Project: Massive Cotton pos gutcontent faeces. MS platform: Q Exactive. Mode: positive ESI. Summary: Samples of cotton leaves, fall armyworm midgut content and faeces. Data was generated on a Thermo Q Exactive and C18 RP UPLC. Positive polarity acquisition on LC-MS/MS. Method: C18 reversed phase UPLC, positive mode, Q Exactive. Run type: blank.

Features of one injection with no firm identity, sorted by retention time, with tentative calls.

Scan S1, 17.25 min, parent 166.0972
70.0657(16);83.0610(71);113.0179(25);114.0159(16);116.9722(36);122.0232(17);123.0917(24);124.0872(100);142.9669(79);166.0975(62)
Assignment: Mass differences fit C2H2O to 124.0872, HNCO to 123.0917. Fragments with one fitting formula: 124.0872 C6H10N3+, 123.0917 C7H11N2+, 83.0610 C4H7N2+, 70.0657 C4H8N+.

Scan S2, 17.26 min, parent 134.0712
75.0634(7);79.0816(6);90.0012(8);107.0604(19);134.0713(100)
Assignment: C7H8N3+; most likely C7H7N3 as [M+H]+. No structure assigned.

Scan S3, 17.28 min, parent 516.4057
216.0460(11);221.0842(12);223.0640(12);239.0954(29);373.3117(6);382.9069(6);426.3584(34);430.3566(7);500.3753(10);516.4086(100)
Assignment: Ranked ion formulas (unconfirmed): C32H54NO4+, score 0.38.

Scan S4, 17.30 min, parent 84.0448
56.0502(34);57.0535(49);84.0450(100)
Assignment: Mass differences fit CO to 56.0502. Fragments with one fitting formula: 56.0502 C3H6N+.

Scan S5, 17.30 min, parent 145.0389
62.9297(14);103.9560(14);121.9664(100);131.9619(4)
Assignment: Likely inorganic or metal-containing ion.

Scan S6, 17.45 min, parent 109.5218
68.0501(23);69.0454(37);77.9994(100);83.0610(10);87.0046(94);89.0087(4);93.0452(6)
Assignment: Unknown.

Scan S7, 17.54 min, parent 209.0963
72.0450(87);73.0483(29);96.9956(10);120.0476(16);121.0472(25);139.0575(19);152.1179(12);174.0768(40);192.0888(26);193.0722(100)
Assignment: Fragments with one fitting formula: 72.0450 C3H6NO+.

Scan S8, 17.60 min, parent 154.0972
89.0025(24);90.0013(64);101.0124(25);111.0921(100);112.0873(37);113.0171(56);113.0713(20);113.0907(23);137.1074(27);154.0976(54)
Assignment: C7H12N3O+; most likely C7H11N3O as [M+H]+. No structure assigned.

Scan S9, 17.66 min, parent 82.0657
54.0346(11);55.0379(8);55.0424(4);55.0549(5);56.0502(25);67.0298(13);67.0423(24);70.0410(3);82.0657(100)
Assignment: C5H8N+; most likely C5H7N as [M+H]+. No structure assigned.
Annotated peaks: 82.0657 C5H8N+ precursor; 56.0502 C3H6N+ loss of C2H2; 55.0549 C4H7+ loss of HCN; 54.0346 C3H4N+ loss of C2H4

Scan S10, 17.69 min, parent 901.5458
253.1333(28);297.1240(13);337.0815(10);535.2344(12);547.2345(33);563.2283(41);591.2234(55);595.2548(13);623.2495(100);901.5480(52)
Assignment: C55H73N4O7+; most likely C55H72N4O7 as [M+H]+. No structure assigned.

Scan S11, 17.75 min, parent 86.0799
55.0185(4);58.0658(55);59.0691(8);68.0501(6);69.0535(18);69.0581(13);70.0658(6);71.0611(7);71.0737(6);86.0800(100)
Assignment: Mass differences fit NH3 to 69.0535.

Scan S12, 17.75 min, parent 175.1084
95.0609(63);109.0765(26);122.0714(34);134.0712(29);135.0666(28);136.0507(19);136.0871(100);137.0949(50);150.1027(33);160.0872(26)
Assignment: Fragments with one fitting formula: 134.0712 C7H8N3+, 109.0765 C6H9N2+.

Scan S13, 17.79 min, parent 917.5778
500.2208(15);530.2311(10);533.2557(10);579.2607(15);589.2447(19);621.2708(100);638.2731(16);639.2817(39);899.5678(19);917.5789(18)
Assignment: Tentative composition C56H77N4O7+.
Annotated peaks: 917.5789 C56H77N4O7+ precursor; 899.5678 C56H75N4O6+ loss of H2O; 639.2817 C36H39N4O7+; 621.2708 C36H37N4O6+; 589.2447 C35H33N4O5+; 579.2607 C34H35N4O5+; 530.2311 C30H32N3O6+; 500.2208 C29H30N3O5+

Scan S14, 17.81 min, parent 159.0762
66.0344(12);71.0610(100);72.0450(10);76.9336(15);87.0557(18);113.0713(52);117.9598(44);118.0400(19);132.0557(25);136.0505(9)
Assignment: Mass differences fit CH2O2 to 113.0713. Fragments with one fitting formula: 113.0713 C5H9N2O+, 87.0557 C3H7N2O+, 72.0450 C3H6NO+, 71.0610 C3H7N2+, 66.0344 C4H4N+.

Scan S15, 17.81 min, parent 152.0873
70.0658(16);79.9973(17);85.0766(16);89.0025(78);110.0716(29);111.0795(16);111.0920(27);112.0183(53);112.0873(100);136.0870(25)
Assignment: Not annotated.

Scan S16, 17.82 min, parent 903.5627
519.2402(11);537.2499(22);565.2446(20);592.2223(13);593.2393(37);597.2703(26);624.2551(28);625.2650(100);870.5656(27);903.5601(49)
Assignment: Tentative composition C55H75N4O7+. This spectrum alone may not be enough to confirm it.

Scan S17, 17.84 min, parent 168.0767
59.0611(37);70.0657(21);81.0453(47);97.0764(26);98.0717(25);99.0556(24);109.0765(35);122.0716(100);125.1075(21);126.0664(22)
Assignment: C7H10N3O2+; most likely C7H9N3O2 as [M+H]+. No structure assigned.
Annotated peaks: 126.0664 C5H8N3O+ loss of C2H2O; 122.0716 C6H8N3+ loss of CH2O2; 109.0765 C6H9N2+ loss of CHNO2; 99.0556 C4H7N2O+ loss of C3H3NO; 98.0717 C4H8N3+ loss of C3H2O2; 97.0764 C5H9N2+ loss of C2HNO2; 81.0453 C4H5N2+ loss of C3H5NO2; 70.0657 C4H8N+ loss of C3H2N2O2; 59.0611 C2H7N2+
Candidates for C7H9N3O2 [M+H]+, with the chance of each: 2-(4-amino-2-methylpyrimidin-5-yl)acetic acid, Cc1ncc(CC(=O)O)c(N)n1: 17%; Spinacine, O=C(O)C1Cc2[nH]cnc2CN1: 5%; none of these: 78%

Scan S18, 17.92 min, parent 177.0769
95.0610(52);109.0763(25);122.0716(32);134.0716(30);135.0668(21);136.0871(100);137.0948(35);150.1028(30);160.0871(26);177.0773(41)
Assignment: Ion formula C8H9N4O+; adduct and structure open.
Annotated peaks: 177.0773 C8H9N4O+ precursor; 135.0668 C6H7N4+ loss of C2H2O; 134.0716 C7H8N3+ loss of HNCO; 122.0716 C6H8N3+ loss of C2HNO; 109.0763 C6H9N2+ loss of C2N2O; 95.0610 C5H7N2+ loss of C3H2N2O

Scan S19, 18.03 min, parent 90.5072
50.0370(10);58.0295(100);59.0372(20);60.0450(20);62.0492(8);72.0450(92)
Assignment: Unknown.

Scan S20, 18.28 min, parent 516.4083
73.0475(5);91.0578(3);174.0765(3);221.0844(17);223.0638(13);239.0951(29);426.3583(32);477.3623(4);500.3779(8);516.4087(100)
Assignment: Ranked ion formulas (unconfirmed): C29H58NO4S+, score 0.38.

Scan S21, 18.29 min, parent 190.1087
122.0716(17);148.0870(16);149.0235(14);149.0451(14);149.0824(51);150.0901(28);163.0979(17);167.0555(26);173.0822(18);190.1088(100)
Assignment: Tentative composition C9H12N5+.
Annotated peaks: 190.1088 C9H12N5+ precursor; 173.0822 C9H9N4+ loss of NH3; 163.0979 C8H11N4+ loss of HCN; 150.0901 C7H10N4+•; 149.0824 C7H9N4+ loss of C2H3N; 148.0870 C8H10N3+ loss of CH2N2; 122.0716 C6H8N3+ loss of C3H4N2

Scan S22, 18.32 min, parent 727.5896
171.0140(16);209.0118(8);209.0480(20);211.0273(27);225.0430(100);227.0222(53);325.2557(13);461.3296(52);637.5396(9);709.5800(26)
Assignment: Mass differences fit H2O to 709.5800.

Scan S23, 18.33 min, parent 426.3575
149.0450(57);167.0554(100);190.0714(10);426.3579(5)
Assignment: Likely siloxane background ion.

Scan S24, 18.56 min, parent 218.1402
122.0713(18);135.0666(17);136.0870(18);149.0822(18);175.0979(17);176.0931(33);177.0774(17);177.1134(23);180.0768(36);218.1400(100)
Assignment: Ion formula C11H16N5+; adduct and structure open. Another ion of the same compound would help confirm this.
Annotated peaks: 218.1400 C11H16N5+ precursor; 176.0931 C8H10N5+ loss of C3H6; 175.0979 C9H11N4+ loss of C2H5N; 149.0822 C7H9N4+ loss of C4H7N; 136.0870 C7H10N3+ loss of C4H6N2; 135.0666 C6H7N4+ loss of C5H9N; 122.0713 C6H8N3+ loss of C5H8N2

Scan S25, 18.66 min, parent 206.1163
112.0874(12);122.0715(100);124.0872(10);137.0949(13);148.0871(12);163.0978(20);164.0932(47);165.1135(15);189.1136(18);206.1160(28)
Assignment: Fragments with one fitting formula: 148.0871 C8H10N3+, 112.0874 C5H10N3+.

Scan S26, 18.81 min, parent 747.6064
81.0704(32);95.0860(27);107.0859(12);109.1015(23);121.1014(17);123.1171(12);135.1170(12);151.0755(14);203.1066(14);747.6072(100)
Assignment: Ranked ion formulas (unconfirmed): C53H79O2+, score 0.52. The first would be C53H78O2 as [M+H]+. Assuming C53H79O2+: assigned ions: 203.1066 C13H15O2+, 151.0755 C9H11O2+, 135.1170 C10H15+, 123.1171 C9H15+, 121.1014 C9H13+, 109.1015 C8H13+, 107.0859 C8H11+, 95.0860 C7H11+, 81.0704 C6H9+.

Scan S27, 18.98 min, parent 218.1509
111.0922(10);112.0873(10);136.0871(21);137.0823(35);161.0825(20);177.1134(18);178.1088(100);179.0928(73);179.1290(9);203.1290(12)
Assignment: Fragments with one fitting formula: 112.0873 C5H10N3+, 111.0922 C6H11N2+.

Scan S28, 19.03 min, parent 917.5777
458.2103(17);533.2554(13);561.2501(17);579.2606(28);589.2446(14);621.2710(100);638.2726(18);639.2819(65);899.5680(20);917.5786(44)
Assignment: Tentative composition C56H77N4O7+.
Annotated peaks: 917.5786 C56H77N4O7+ precursor; 899.5680 C56H75N4O6+ loss of H2O; 639.2819 C36H39N4O7+; 621.2710 C36H37N4O6+; 589.2446 C35H33N4O5+; 579.2606 C34H35N4O5+; 561.2501 C34H33N4O4+
Candidates for C56H76N4O7 [M+H]+, with the chance of each: C=Cc1c(C)c2cc3nc(c4c5nc(cc6[nH]c(cc1[nH]2)c(C)c6CC)C(C)=C5C(=O)OC4(OC)C(=O)OC)C(CCC(=O)OCC=C(C)CCCC(C)CCCC(C)CCCC(C)C)C3C: 11%; C=Cc1c2[nH]c(c1C)C=C1N=C(C(=C(O)C(=O)OC)C3=NC(=CC4=NC(=C2)C(C)=C4CC)C(C)=C3C(=O)OC)C(CCC(=O)OCC=C(C)CCCC(C)CCCC(C)CCCC(C)C)C1C: 5%; none of these: 84%

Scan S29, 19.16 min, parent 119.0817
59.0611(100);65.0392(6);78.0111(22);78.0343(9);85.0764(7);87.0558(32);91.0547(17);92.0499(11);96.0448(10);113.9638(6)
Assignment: Tentative composition C4H11N2O2+.
Annotated peaks: 87.0558 C3H7N2O+ loss of CH4O; 59.0611 C2H7N2+ loss of C2H4O2

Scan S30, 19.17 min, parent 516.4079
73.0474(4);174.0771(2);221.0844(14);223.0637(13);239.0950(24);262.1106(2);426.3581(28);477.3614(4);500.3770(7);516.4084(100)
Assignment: Ranked ion formulas (unconfirmed): C29H58NO4S+, score 0.34.

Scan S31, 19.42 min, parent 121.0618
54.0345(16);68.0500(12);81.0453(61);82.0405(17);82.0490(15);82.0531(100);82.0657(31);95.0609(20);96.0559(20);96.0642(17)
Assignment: Fragments with one fitting formula: 68.0500 C4H6N+, 54.0345 C3H4N+.

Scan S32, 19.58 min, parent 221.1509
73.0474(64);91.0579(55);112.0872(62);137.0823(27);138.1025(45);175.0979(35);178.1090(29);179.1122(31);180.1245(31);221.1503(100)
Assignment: Ion formula C10H17N6+; adduct and structure open. Another ion of the same compound would help confirm this.
Annotated peaks: 221.1503 C10H17N6+ precursor; 180.1245 C8H14N5+ loss of C2H3N; 178.1090 C8H12N5+ loss of C2H5N; 175.0979 C9H11N4+ loss of CH6N2; 138.1025 C7H12N3+ loss of C3H5N3; 137.0823 C6H9N4+ loss of C4H8N2; 112.0872 C5H10N3+

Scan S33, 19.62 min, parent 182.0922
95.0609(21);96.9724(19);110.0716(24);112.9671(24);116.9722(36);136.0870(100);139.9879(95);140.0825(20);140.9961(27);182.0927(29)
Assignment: Tentative composition C8H12N3O2+. This spectrum alone may not be enough to confirm it.
Annotated peaks: 182.0927 C8H12N3O2+ precursor; 140.0825 C6H10N3O+ loss of C2H2O; 136.0870 C7H10N3+ loss of CH2O2; 110.0716 C5H8N3+ loss of C3H4O2; 95.0609 C5H7N2+ loss of C3H5NO2

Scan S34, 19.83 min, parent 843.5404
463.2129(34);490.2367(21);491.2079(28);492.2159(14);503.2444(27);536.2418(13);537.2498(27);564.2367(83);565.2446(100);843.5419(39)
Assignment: Tentative composition C53H71N4O5+.
Annotated peaks: 843.5419 C53H71N4O5+ precursor; 565.2446 C33H33N4O5+; 564.2367 C33H32N4O5+•; 537.2498 C32H33N4O4+; 536.2418 C32H32N4O4+•; 503.2444 C32H31N4O2+; 492.2159 C30H28N4O3+•; 491.2079 C30H27N4O3+; 490.2367 C28H32N3O5+; 463.2129 C29H27N4O2+
